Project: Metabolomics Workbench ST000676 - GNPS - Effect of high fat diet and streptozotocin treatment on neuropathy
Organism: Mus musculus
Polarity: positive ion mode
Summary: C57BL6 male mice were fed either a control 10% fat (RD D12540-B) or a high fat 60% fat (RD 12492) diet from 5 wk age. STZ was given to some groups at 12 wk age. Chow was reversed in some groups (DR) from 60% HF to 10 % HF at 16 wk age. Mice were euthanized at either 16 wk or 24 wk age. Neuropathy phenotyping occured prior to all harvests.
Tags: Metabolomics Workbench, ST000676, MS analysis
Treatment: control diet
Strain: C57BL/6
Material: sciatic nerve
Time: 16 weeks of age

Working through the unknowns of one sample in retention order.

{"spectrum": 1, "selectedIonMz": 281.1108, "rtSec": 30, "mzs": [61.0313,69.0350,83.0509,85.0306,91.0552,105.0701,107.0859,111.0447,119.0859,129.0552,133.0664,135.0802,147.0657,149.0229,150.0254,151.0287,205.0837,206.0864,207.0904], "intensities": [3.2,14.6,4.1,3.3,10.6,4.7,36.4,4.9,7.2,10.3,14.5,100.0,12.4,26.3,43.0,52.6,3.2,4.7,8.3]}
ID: Fragments with one fitting formula: 129.0552 C6H9O3+, 91.0552 C7H7+.

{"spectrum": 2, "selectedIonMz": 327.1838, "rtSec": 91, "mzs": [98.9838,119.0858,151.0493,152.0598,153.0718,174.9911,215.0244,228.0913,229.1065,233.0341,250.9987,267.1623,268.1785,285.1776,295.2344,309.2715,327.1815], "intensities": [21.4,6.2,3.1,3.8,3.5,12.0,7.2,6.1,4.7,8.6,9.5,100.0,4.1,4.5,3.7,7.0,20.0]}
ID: Losses from the precursor: C2H4O2 to 267.1623. Fragments with one fitting formula: 119.0858 C9H11+.

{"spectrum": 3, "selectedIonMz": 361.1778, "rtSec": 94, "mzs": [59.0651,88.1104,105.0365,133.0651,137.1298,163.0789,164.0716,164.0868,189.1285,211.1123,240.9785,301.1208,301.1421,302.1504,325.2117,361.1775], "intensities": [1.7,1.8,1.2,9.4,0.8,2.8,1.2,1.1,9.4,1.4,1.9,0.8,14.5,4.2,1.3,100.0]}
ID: Ion formula C22H26NaO3+; adduct and structure open. This ion alone may not settle the call.

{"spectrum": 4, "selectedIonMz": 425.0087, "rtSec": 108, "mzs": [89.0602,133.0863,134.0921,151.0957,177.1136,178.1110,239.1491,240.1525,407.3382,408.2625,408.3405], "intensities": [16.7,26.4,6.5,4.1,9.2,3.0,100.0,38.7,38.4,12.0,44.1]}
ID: Fragments with one fitting formula: 133.0863 C6H13O3+, 89.0602 C4H9O2+. Often a marker: 133.0863 (polyethylene glycol unit), 89.0602 (polyethylene glycol unit); isomers are possible.

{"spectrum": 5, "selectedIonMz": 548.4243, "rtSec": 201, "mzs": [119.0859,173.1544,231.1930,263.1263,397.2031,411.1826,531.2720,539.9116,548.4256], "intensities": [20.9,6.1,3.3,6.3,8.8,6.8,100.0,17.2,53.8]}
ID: Fragments with one fitting formula: 173.1544 C10H21O2+, 119.0859 C9H11+.

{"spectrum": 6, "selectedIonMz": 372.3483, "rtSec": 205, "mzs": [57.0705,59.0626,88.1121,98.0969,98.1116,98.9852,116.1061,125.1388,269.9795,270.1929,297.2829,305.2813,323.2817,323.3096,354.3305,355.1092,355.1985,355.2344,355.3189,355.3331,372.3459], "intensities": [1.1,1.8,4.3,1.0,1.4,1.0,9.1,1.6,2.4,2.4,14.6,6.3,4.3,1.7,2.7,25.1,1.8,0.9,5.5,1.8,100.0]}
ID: Best ion formula, uncertain: C22H46NO3+. The call may need more than this one scan.

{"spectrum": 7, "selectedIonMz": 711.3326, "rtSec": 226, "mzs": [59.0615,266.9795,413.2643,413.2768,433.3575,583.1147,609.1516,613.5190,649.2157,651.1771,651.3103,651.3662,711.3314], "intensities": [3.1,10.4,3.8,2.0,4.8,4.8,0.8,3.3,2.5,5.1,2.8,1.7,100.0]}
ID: Losses from the precursor: C2H4O2 to 651.3103. Fragments with one fitting formula: 59.0615 C2H7N2+.

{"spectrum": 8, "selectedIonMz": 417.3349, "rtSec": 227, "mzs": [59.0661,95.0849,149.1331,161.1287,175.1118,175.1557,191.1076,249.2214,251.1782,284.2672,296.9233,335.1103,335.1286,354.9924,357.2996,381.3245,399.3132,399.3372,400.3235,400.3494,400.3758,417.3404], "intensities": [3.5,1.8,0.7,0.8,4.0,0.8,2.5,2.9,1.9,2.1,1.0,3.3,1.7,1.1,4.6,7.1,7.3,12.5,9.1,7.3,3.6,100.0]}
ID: Fragments with one fitting formula: 149.1331 C11H17+, 95.0849 C7H11+.

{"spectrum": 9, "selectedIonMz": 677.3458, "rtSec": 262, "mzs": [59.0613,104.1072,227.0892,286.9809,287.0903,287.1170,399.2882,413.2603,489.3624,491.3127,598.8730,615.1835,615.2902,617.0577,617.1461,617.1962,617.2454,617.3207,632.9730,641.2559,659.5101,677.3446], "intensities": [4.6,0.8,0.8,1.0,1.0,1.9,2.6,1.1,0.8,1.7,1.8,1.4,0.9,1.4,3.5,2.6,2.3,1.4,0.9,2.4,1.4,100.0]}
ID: Fragments with one fitting formula: 104.1072 C5H14NO+, 59.0613 C2H7N2+. Often a marker: 104.1072 (choline); isomers are possible.

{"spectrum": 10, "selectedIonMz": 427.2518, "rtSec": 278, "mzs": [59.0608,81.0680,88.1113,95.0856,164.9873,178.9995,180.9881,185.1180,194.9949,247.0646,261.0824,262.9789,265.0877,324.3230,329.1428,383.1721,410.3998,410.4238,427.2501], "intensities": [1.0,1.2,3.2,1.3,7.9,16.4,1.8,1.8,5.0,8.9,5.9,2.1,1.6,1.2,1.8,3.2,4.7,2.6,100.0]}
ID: Fragments with one fitting formula: 95.0856 C7H11+, 88.1113 C5H14N+, 59.0608 C2H7N2+.

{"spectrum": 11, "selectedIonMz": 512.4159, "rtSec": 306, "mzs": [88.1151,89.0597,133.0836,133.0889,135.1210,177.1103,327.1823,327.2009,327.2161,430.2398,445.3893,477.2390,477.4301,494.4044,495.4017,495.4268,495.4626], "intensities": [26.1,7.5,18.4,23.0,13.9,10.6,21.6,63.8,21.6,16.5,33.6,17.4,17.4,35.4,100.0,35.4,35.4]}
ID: Best ion formula, uncertain: C26H58NO8+.

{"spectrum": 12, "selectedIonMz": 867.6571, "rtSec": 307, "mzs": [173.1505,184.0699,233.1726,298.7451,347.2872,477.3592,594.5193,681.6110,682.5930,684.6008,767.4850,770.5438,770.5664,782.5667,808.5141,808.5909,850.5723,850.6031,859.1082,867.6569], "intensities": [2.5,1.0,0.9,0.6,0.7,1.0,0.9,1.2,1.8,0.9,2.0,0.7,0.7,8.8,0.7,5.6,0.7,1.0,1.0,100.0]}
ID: Best ion formula, uncertain: C49H92N2O8P+.
Peaks:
- 770.5664 = C43H81NO8P+ (C6H11N lost)
- 782.5667 = C44H81NO8P+ (C5H11N lost)
- 808.5909 = C47H85O8P+•
- 867.6569 = C49H92N2O8P+ (precursor)

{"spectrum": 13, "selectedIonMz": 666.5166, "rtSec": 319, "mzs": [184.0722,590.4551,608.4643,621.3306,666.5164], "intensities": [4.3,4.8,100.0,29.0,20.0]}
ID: Formula candidates: C34H73N3O7P+ 0.09.

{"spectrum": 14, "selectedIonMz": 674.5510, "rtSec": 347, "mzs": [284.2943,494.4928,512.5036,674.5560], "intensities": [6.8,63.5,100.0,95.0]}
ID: Probably HexCer 32:0;O2, C38H75NO8, as [M+H]+. Confidence 0.72.
Peaks:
- 284.2943 = C18H38NO+
- 494.4928 = C32H64NO2+
- 512.5036 = C32H66NO3+
- 674.5560 = C38H76NO8+ (precursor)

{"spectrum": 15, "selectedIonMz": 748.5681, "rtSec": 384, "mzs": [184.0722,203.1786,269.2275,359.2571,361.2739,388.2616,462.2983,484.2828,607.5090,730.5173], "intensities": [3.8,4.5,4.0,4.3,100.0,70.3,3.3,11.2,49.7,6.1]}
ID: Formula candidates: C51H74NO3+ 0.09.

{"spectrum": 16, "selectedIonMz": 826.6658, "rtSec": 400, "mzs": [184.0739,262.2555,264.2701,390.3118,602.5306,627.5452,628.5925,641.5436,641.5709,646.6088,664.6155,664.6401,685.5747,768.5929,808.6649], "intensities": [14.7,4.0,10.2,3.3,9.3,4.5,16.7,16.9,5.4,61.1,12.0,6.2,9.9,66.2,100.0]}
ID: Best ion formula, uncertain: C48H93NO7P+. Confidence 0.56.
Peaks:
- 184.0739 = C5H15NO4P+
- 264.2701 = C18H34N+
- 627.5452 = C38H76O4P+
- 664.6401 = C46H82NO+
- 768.5929 = C44H83NO7P+ (C4H10 lost)

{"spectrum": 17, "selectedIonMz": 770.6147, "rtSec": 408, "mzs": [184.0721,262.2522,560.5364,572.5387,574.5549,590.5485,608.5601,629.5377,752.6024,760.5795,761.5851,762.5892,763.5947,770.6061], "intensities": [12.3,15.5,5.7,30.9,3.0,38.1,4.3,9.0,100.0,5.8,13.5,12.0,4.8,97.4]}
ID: Losses from the precursor: H2O to 752.6024, C6H12O6 to 590.5485.

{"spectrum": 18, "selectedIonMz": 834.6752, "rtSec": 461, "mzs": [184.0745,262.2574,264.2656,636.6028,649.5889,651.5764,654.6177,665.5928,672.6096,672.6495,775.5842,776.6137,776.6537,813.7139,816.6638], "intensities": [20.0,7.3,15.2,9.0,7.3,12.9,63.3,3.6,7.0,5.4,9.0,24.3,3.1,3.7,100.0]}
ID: Ion formula C50H92NO8+; adduct and structure open. Likely class: Sphingolipids. Confidence 0.98.
Peaks:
- 184.0745 = C12H10NO+
- 654.6177 = C44H80NO2+
- 672.6495 = C41H86NO5+
- 776.6137 = C47H84O8+•

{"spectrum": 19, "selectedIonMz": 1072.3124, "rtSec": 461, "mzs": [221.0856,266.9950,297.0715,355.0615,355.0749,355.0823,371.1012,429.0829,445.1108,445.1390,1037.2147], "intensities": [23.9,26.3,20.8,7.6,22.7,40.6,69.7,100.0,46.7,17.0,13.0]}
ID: Likely siloxane background ion. This scan alone may not settle the call. Confidence 0.93.

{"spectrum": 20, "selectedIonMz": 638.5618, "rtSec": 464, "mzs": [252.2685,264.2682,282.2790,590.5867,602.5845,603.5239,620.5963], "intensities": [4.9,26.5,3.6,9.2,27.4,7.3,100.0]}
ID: Ion formula C39H74NO5+; adduct and structure open. What was isolated is the M+2 isotope of that ion.

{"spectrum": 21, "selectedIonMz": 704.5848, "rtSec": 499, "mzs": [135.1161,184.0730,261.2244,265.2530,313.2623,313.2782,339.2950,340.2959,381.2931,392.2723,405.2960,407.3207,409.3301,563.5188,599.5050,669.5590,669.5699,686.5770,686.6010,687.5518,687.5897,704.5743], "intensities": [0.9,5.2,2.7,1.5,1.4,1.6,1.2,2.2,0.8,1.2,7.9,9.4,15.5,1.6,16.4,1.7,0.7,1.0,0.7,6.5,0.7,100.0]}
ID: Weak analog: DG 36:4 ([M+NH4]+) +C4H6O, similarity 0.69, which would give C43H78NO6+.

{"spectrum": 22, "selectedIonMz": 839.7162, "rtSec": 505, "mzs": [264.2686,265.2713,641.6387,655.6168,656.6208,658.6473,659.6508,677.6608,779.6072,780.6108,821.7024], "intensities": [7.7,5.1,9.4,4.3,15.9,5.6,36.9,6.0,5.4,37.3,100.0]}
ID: Losses from the precursor: H2O to 821.7024, C6H12O6 to 659.6508.
